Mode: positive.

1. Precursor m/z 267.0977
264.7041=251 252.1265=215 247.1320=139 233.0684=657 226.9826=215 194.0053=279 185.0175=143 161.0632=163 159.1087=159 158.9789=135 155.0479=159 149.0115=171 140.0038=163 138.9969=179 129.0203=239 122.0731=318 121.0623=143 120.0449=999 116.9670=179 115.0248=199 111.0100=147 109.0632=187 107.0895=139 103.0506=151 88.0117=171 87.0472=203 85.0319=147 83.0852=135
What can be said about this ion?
Tentative composition C12H15N2O5+. Some main peaks are unassigned, so the spectrum may be mixed. Elutes at 1.4 min.

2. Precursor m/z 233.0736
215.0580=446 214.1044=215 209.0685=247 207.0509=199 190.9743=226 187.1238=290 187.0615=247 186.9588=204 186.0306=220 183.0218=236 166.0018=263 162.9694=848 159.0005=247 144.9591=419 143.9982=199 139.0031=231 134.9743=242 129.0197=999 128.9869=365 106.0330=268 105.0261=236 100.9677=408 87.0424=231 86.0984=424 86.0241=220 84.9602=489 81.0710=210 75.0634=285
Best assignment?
By mass alone: 81.0710 C6H9+. Elutes at 1.6 min.

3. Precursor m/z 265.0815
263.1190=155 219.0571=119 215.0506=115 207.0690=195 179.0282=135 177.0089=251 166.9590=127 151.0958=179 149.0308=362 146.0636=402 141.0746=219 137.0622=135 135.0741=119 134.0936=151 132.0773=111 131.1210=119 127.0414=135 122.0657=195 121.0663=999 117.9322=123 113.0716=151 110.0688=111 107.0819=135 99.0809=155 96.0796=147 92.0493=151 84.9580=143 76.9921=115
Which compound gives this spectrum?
Tentative composition C10H14N2NaO5+. Another ion of the same compound would help confirm this. Elutes at 2.0 min.

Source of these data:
Sample origin: Homo sapiens
Acquired on: maXis
Material: stool
Clinical group: rotavirus vaccine non-responder
Extract: ethanol extraction
Recent antibiotic use: <1 month
Dataset: CMI - UVA Fecal Metabolomics 10.11.2018
Tags: CMI, GNPS, Fecal, Metabolomics
